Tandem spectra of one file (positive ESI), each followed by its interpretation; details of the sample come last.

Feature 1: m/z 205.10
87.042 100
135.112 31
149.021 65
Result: Reads as inorganic or metal-containing ion. A better scan would help confirm this. Confidence 0.78. tR 649 s.

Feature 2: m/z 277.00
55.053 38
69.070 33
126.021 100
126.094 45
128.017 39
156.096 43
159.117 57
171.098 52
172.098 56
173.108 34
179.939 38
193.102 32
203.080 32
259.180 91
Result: Reads as inorganic or metal-containing ion. A better scan would help confirm this. Confidence 0.78. tR 649 s.

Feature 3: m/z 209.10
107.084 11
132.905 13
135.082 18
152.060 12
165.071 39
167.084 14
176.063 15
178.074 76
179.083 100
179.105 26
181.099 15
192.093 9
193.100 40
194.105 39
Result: Reads as inorganic or metal-containing ion. A better scan would help confirm this. Confidence 0.78. tR 650 s.

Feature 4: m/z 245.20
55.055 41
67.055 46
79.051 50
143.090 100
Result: Reads as inorganic or metal-containing ion. A better scan would help confirm this. Confidence 0.78. tR 650 s.

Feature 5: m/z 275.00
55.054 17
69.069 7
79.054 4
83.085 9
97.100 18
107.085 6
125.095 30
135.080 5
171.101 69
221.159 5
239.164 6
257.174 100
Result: By mass alone: 69.069 C5H9+, 55.054 C4H7+. tR 650 s.

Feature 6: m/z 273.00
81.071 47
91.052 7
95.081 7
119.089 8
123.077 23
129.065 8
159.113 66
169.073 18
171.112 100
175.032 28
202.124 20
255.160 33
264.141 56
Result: Unassigned. tR 650 s.

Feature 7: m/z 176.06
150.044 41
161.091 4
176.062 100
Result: Reads as inorganic or metal-containing ion. A better scan would help confirm this. Confidence 0.78. tR 650 s.

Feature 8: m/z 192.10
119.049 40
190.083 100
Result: Reads as inorganic or metal-containing ion. A better scan would help confirm this. Confidence 0.78. tR 651 s.

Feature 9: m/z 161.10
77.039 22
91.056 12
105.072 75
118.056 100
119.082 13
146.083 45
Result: Reads as inorganic or metal-containing ion. A better scan would help confirm this. Confidence 0.78. tR 651 s.

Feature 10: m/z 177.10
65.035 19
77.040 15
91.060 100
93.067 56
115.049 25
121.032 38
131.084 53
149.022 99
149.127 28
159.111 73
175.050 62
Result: Reads as inorganic or metal-containing ion. A better scan would help confirm this. Confidence 0.78. tR 652 s.

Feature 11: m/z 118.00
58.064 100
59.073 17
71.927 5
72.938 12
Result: Reads as inorganic or metal-containing ion. A better scan would help confirm this. Confidence 0.78. tR 652 s.

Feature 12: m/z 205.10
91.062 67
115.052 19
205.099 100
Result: Reads as inorganic or metal-containing ion. A better scan would help confirm this. Confidence 0.78. tR 652 s.

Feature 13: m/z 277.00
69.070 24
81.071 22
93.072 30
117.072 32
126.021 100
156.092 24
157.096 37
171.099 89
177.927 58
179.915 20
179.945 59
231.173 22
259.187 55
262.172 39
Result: Reads as inorganic or metal-containing ion. A better scan would help confirm this. Confidence 0.78. tR 652 s.

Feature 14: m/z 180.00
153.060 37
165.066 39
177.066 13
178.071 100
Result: Reads as inorganic or metal-containing ion. A better scan would help confirm this. Confidence 0.78. tR 652 s.

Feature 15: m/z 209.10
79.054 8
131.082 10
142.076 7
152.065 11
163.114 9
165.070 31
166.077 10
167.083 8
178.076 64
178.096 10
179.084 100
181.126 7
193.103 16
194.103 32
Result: Reads as inorganic or metal-containing ion. A better scan would help confirm this. Confidence 0.78. tR 652 s.

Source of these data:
Species: Mus musculus
MS platform: ABI Sciex 5600 TripleTOF
Preparation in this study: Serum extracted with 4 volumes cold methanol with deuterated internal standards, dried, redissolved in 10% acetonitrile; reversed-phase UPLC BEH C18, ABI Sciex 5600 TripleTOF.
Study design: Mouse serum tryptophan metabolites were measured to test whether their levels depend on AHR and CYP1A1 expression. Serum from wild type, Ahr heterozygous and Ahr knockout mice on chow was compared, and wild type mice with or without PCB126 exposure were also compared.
Sample metadata: material: serum; genotype: Ahr heterozygous (Ahr+/-); treatment: none (chow diet); chromatography: Reversed phase; ACQUITY UPLC BEH C18 (100 x 2.1mm,1.7um)
Dataset: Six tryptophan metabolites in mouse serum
